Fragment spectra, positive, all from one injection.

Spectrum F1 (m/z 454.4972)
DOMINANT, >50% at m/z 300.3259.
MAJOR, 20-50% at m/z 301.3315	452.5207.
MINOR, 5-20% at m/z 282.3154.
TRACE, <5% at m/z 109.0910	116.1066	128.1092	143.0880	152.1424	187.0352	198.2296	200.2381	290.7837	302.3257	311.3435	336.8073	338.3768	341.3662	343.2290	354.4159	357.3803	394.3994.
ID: Best ion formula, uncertain: C30H64NO+. Confidence 0.81. Retention time: 10.0 min.
Fragment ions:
300.3259 C19H42NO+
282.3154 C19H40N+

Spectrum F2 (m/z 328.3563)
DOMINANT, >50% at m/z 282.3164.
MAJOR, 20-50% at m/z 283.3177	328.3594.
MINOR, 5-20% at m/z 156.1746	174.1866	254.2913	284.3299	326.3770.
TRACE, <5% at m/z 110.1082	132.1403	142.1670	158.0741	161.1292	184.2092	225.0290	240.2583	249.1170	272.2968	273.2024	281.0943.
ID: Best ion formula, uncertain: C21H46NO+. May be an in-source fragment. Confidence 0.64. Retention time: 10.1 min.
Fragment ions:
328.3594 C21H46NO+ precursor
282.3164 C19H40N+ loss of C2H6O
174.1866 C10H24NO+
156.1746 C10H22N+

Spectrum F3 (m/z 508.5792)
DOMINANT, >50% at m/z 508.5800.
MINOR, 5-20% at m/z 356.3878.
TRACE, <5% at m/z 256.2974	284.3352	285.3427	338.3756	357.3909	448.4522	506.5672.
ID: Composition C35H74N+; not identified further. A better scan would help confirm this. Retention time: 10.1 min.

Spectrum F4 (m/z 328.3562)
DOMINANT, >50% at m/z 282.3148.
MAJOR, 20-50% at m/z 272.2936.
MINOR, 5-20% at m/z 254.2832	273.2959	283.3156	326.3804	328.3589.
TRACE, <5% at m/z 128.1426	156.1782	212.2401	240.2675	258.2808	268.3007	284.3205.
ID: Best ion formula, uncertain: C21H46NO+. The call may need more than this one scan. Retention time: 10.2 min.

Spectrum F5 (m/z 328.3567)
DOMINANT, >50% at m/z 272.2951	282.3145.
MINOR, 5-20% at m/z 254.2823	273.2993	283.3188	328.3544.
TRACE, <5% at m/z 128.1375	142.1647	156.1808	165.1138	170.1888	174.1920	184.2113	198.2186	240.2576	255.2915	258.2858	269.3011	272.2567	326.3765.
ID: Best ion formula, uncertain: C21H46NO+. The call may need more than this one scan. Retention time: 10.2 min.

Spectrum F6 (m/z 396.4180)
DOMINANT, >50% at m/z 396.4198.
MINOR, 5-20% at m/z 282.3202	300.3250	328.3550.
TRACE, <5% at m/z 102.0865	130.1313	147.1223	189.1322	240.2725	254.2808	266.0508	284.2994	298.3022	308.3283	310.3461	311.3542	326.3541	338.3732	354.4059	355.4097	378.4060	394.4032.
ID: Best ion formula, uncertain: C26H54NO+. A better scan would help confirm this. Retention time: 10.2 min.

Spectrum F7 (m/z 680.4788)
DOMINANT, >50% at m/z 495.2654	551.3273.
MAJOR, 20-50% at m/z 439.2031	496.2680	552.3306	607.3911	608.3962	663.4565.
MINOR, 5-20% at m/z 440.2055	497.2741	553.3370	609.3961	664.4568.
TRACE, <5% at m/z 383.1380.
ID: Best ion formula, uncertain: C42H67NO4P+. Likely class: Organic phosphoric acids and derivatives. Confidence 0.86. Retention time: 10.2 min.
Fragment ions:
664.4568 C41H63NO4P+ loss of CH4
663.4565 C42H64O4P+ loss of NH3
607.3911 C38H56O4P+ loss of C4H11N
551.3273 C34H48O4P+
495.2654 C30H40O4P+
439.2031 C26H32O4P+

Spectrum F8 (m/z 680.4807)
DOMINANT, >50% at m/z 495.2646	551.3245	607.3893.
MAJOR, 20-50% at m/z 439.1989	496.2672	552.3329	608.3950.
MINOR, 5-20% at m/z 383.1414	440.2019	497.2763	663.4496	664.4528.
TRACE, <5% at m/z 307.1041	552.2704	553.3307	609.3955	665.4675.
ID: Likely Tris(2,4-di-tert-butylphenyl)phosphate, CC(C)(C)c1ccc(OP(=O)(Oc2ccc(C(C)(C)C)cc2C(C)(C)C)Oc2ccc(C(C)(C)C)cc2C(C)(C)C)c(C(C)(C)C)c1 (C42H63O4P, [M+NH4]+). Retention time: 10.2 min.

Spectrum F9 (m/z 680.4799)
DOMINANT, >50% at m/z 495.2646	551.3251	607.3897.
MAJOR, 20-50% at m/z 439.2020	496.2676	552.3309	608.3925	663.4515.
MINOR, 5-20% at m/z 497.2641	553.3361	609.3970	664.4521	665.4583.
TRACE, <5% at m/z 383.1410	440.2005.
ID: Best ion formula, uncertain: C42H67NO4P+. Likely class: Organic phosphoric acids and derivatives. Confidence 0.86. Retention time: 10.3 min.
Fragment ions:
607.3897 C38H56O4P+ loss of C4H11N
495.2646 C30H40O4P+
440.2005 C25H31NO4P+

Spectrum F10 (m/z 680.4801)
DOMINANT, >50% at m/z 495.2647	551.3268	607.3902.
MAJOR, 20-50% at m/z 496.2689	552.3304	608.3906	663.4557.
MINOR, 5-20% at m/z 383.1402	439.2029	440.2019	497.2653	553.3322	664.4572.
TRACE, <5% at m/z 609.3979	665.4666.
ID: Best ion formula, uncertain: C42H67NO4P+. Likely class: Organic phosphoric acids and derivatives. Confidence 0.86. Retention time: 10.3 min.
Fragment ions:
664.4572 C41H63NO4P+ loss of CH4
663.4557 C42H64O4P+ loss of NH3
607.3902 C38H56O4P+ loss of C4H11N
495.2647 C30H40O4P+
440.2019 C25H31NO4P+
439.2029 C26H32O4P+
383.1402 C22H24O4P+

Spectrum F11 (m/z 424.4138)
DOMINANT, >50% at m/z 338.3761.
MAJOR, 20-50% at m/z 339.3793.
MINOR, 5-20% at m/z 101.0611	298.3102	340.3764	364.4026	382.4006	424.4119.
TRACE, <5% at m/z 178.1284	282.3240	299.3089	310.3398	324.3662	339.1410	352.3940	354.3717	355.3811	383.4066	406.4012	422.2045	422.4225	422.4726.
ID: Best ion formula, uncertain: C27H54NO2+. A better scan would help confirm this. Retention time: 10.4 min.

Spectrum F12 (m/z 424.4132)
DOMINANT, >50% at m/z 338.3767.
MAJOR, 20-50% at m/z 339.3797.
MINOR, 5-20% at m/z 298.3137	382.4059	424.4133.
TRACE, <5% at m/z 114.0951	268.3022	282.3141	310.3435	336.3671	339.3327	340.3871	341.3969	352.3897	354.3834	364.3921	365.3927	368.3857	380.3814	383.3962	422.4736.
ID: Best ion formula, uncertain: C27H54NO2+. A better scan would help confirm this. Retention time: 10.4 min.

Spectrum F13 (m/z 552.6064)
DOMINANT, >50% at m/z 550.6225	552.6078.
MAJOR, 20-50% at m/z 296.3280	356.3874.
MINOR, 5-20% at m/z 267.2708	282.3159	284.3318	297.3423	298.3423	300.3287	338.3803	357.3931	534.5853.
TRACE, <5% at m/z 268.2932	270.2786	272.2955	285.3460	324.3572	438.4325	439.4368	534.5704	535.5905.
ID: Best ion formula, uncertain: C37H78NO+. Retention time: 10.5 min.

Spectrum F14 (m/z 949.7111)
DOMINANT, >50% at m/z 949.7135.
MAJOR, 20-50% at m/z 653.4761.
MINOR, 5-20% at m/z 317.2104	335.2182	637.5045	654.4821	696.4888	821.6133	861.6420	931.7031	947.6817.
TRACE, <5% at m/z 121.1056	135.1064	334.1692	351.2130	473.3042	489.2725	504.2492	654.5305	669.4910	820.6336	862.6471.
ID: Best ion formula, uncertain: C57H98NaO9+. Retention time: 10.6 min.
Fragment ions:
949.7135 C57H98NaO9+ precursor
931.7031 C57H96NaO8+ loss of H2O
669.4910 C36H70NaO9+
654.5305 C42H70O5+•
654.4821 C39H67NaO6+•

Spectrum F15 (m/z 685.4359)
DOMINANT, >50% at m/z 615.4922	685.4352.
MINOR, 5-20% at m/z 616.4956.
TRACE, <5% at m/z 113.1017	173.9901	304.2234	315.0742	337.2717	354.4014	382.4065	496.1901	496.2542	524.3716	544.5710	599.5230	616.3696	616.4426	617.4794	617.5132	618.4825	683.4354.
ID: Likely siloxane background ion. A better scan would help confirm this. Confidence 0.88. Retention time: 10.6 min.

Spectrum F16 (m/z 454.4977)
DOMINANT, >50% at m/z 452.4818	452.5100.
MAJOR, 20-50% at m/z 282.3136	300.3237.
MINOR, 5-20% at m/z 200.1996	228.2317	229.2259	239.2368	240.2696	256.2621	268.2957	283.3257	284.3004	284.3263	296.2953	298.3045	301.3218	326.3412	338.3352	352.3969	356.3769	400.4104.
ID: Best ion formula, uncertain: C30H64NO+. Retention time: 10.6 min.

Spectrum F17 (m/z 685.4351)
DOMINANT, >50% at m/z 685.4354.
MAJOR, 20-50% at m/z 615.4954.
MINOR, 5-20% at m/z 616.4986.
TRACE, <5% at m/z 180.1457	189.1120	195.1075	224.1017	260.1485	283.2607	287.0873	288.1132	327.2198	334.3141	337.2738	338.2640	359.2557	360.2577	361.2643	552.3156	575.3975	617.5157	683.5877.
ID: Likely siloxane background ion. A better scan would help confirm this. Confidence 0.88. Retention time: 10.6 min.

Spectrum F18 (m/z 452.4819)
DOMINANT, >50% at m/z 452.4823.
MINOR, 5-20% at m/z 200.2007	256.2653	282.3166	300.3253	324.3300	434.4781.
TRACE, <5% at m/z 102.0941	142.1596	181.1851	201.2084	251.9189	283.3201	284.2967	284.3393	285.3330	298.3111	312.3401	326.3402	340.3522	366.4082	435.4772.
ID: Best ion formula, uncertain: C30H62NO+. Retention time: 10.6 min.

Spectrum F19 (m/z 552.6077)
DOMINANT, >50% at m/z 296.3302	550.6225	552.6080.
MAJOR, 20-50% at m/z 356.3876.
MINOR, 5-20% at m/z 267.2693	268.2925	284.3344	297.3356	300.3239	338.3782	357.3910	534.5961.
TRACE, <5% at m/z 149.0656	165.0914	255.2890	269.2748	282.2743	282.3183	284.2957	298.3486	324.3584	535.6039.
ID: Best ion formula, uncertain: C37H78NO+. Retention time: 10.6 min.

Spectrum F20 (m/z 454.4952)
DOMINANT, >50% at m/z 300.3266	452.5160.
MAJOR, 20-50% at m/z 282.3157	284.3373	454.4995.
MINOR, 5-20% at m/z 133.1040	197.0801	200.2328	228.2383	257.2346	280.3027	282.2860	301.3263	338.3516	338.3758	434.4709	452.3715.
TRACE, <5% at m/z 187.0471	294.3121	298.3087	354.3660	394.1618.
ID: Best ion formula, uncertain: C30H64NO+. A better scan would help confirm this. Confidence 0.79. Retention time: 10.7 min.
Fragment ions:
454.4995 C30H64NO+ precursor
300.3266 C19H42NO+
282.3157 C19H40N+

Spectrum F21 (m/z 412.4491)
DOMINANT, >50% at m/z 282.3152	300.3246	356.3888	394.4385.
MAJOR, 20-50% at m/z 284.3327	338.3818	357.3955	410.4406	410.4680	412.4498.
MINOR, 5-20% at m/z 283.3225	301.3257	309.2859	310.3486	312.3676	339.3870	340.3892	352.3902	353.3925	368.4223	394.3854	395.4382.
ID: C27H58NO+; most likely C27H57NO as [M+H]+. No structure assigned. Retention time: 10.7 min.

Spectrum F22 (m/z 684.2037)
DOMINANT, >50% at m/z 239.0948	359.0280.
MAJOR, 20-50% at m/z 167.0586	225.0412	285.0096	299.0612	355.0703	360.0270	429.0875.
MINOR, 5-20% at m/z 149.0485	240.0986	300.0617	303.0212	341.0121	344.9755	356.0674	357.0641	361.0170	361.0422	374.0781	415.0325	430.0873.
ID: Likely siloxane background ion. Confidence 0.95. Retention time: 10.7 min.

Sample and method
Organism or sample type: Trachymyrmex septentrionalis fungus garden with Trichoderma
Mass spectrometer: impact
Preparation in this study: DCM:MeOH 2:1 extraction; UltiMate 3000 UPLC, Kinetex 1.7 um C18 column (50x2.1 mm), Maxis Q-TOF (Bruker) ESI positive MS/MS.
Treatment: Trichoderma sp. JKS1884
Material: fungus garden
Extract: dichloromethane-methanol 2:1
Project: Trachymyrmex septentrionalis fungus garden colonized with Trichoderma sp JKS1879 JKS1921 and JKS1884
Tags: Fungus garden, Trichoderma
